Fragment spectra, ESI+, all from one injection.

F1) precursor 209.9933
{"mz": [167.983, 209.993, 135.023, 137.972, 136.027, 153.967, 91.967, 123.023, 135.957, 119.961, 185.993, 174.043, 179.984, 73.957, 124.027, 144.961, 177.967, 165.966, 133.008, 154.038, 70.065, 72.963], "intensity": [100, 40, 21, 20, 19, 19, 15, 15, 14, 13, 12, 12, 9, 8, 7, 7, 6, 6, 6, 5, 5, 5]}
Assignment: Likely inorganic or metal-containing ion. Estimated probability 0.65. RT = 50 s

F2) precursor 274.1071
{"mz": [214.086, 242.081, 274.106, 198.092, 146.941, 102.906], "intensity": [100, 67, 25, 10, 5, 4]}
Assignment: Ion C15H16NO4+, likely [M+H]+ of C15H15NO4; structure open. Estimated probability 0.90. RT = 101 s.
Peak assignments: 274.106 C15H16NO4+ precursor; 242.081 C14H12NO3+; 214.086 C13H12NO2+; 198.092 C13H12NO+

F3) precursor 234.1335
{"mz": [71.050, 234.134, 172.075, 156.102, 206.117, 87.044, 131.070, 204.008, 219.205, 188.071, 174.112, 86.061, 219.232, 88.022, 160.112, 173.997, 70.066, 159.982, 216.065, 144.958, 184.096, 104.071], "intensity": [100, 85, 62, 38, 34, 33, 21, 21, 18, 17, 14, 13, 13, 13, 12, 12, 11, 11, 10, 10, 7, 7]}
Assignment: Ion C10H20NO5+, likely [M+H]+ of C10H19NO5; structure open. RT = 58 s

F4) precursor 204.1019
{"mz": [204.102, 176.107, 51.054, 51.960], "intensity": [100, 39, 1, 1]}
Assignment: Ion C12H14NO2+, likely [M+H]+ of C12H13NO2; structure open. Estimated probability 0.75. RT = 145 s.
Peak assignments: 204.102 C12H14NO2+ precursor; 176.107 C11H14NO+

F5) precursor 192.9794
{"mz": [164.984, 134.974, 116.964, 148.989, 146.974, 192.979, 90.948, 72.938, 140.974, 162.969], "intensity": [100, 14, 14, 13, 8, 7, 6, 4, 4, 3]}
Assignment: Likely inorganic or metal-containing ion. Estimated probability 0.80. RT = 74 s

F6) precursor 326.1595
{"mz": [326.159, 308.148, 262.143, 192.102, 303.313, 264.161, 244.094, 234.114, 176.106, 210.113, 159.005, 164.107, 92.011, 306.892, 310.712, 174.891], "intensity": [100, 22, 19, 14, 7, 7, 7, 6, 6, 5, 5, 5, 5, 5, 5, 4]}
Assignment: Ion formula probably C16H24NO6+. Estimated probability 0.88. RT = 128 s.
Peak assignments: 326.159 C16H24NO6+ precursor; 262.143 C15H20NO3+; 244.094 C11H16O6+•; 234.114 C13H16NO3+; 210.113 C11H16NO3+; 192.102 C11H14NO2+; 176.106 C11H14NO+; 164.107 C10H14NO+

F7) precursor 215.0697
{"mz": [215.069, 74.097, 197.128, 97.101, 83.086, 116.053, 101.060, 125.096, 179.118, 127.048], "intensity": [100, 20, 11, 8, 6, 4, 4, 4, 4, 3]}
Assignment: Low-mass fragments fit 101.060 C5H9O2+, 74.097 C4H12N+. RT = 81 s

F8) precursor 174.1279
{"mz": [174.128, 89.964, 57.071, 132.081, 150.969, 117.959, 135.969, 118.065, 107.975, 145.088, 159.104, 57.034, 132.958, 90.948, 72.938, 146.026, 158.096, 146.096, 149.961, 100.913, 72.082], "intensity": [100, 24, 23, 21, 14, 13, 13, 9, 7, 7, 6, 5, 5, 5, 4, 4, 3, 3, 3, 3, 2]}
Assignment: The ion is C12H16N+. RT = 19 s

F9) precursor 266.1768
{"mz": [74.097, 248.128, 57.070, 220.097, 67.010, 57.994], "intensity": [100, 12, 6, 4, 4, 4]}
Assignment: Low-mass fragments fit 74.097 C4H12N+, 57.070 C4H9+. RT = 57 s

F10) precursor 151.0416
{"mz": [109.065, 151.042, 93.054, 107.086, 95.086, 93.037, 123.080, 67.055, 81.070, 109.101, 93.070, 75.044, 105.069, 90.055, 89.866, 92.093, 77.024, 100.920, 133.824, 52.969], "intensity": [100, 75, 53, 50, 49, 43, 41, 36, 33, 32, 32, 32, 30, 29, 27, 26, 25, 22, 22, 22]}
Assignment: Low-mass fragments fit 93.054 C3H9O3+, 90.055 C3H8NO2+, 77.024 C2H5O3+, 75.044 C3H7O2+. RT = 15 s

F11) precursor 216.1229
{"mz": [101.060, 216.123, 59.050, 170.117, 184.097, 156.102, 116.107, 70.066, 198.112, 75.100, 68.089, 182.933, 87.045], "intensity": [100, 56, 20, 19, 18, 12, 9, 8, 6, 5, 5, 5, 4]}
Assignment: Tentatively 1-(4-methoxy-4-oxobutyl)pyrrolidine-2-carboxylic acid, COC(=O)CCCN1CCCC1C(=O)O (C10H17NO4, [M+H]+). Class: Carboxylic acids and derivatives. Estimated probability 0.59. RT = 70 s.
Peak assignments: 216.123 C10H18NO4+ precursor; 184.097 C9H14NO3+; 170.117 C9H16NO2+; 156.102 C8H14NO2+; 116.107 C6H14NO+; 101.060 C5H9O2+; 87.045 C4H7O2+; 70.066 C4H8N+; 59.050 C3H7O+
Candidates for C10H17NO4 [M+H]+, with the chance of each: 1-(4-methoxy-4-oxobutyl)pyrrolidine-2-carboxylic acid, COC(=O)CCCN1CCCC1C(=O)O, p=0.59; other, p=0.41

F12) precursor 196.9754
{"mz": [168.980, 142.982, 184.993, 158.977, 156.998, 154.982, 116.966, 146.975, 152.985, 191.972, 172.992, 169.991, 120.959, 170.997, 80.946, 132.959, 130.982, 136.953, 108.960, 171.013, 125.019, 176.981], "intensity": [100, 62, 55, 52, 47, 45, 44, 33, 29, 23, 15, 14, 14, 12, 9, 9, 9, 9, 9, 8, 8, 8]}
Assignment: Likely inorganic or metal-containing ion. Estimated probability 0.65. RT = 18 s

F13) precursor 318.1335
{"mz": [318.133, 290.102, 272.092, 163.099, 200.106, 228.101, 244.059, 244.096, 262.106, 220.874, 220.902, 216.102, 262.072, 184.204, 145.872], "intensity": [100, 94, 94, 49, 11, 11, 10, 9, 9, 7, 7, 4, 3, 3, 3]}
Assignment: Ion C17H20NO5+, likely [M+H]+ of C17H19NO5; structure open. Estimated probability 0.85. RT = 99 s.
Peak assignments: 318.133 C17H20NO5+ precursor; 290.102 C15H16NO5+; 272.092 C15H14NO4+; 216.102 C13H14NO2+; 163.099 C10H13NO+•

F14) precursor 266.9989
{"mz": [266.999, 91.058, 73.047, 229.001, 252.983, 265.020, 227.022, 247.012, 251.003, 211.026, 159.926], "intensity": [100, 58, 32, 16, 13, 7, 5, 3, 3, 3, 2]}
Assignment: Likely metal adduct ion. Estimated probability 0.59. RT = 6 s

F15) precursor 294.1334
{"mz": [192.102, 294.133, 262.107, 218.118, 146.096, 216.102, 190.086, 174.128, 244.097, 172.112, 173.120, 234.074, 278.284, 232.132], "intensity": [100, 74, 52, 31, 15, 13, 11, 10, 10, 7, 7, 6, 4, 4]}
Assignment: The ion is C15H20NO5+. A better scan would help confirm this. Estimated probability 0.95. RT = 68 s.
Peak assignments: 294.133 C15H20NO5+ precursor; 262.107 C14H16NO4+; 244.097 C14H14NO3+; 218.118 C13H16NO2+; 216.102 C13H14NO2+; 192.102 C11H14NO2+; 190.086 C11H12NO2+; 174.128 C12H16N+; 172.112 C12H14N+; 146.096 C10H12N+
Candidates for C15H19NO5 [M+H]+, with the chance of each: CCOC(=O)C(O)c1ccc2c(c1)N(C)C(=O)C(C)(C)O2, p=0.05; CCOC(=O)C1=C(C)N=C2CC(C)CC(=O)C2C1C(=O)O (in silico), p=0.05; other, p=0.90

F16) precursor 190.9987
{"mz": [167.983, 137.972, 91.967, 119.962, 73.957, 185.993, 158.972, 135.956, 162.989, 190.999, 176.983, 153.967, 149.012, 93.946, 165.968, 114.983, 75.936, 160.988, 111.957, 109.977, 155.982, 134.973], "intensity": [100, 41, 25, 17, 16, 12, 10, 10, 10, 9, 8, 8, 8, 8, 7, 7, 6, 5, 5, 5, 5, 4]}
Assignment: Likely inorganic or metal-containing ion. Estimated probability 0.80. RT = 49 s

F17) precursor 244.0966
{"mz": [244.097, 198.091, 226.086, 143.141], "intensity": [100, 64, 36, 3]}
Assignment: Ion C14H14NO3+, likely [M+H]+ of C14H13NO3; structure open. Estimated probability 0.89. RT = 104 s.
Peak assignments: 244.097 C14H14NO3+ precursor; 226.086 C14H12NO2+; 198.091 C13H12NO+

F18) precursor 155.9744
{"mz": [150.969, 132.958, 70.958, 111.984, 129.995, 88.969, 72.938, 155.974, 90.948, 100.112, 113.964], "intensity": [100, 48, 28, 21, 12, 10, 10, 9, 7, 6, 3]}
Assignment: Likely inorganic or metal-containing ion. Estimated probability 0.80. RT = 20 s

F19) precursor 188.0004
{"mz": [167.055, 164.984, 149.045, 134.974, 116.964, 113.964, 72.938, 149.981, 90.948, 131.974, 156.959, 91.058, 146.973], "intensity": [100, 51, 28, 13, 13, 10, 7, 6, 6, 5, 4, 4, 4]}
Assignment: Likely siloxane background ion. Estimated probability 0.95. RT = 166 s

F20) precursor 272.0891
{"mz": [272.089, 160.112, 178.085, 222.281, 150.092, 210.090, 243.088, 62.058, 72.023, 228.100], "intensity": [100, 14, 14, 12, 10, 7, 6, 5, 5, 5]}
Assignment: Ion formula probably C13H15NNaO4+. Estimated probability 0.74. RT = 117 s.
Peak assignments: 272.089 C13H15NNaO4+ precursor; 243.088 C12H14NNaO3+•; 228.100 C12H15NNaO2+; 210.090 C12H13NNaO+; 160.112 C11H14N+; 150.092 C9H12NO+

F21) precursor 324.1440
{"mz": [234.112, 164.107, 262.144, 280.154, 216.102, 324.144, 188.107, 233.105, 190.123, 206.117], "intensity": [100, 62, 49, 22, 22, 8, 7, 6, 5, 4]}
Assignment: Ion formula probably C16H22NO6+. Estimated probability 0.63. RT = 106 s.
Peak assignments: 324.144 C16H22NO6+ precursor; 280.154 C15H22NO4+; 262.144 C15H20NO3+; 234.112 C13H16NO3+; 216.102 C13H14NO2+; 206.117 C12H16NO2+; 190.123 C12H16NO+; 188.107 C12H14NO+; 164.107 C10H14NO+

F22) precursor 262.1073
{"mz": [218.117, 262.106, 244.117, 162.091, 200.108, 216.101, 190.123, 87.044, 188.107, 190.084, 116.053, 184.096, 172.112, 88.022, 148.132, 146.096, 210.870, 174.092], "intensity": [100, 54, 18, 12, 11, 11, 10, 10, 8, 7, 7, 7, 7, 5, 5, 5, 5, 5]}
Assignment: Formula candidates: C14H16NO4+, score 0.90. If right, neutral C14H15NO4, [M+H]+. Assuming C14H16NO4+: peaks explained: 218.117 C13H16NO2+, 200.108 C13H14NO+, 190.123 C12H16NO+, 188.107 C12H14NO+, 174.092 C11H12NO+, 172.112 C12H14N+, 162.091 C10H12NO+, 146.096 C10H12N+, 87.044 C4H7O2+. Precursor loses CO2 to 218.117, CH2O2 to 216.101. RT = 69 s

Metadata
Acquired on: Q Exactive HF
Preparation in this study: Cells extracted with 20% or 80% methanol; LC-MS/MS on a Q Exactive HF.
Sample: run type: pooled QC
Study: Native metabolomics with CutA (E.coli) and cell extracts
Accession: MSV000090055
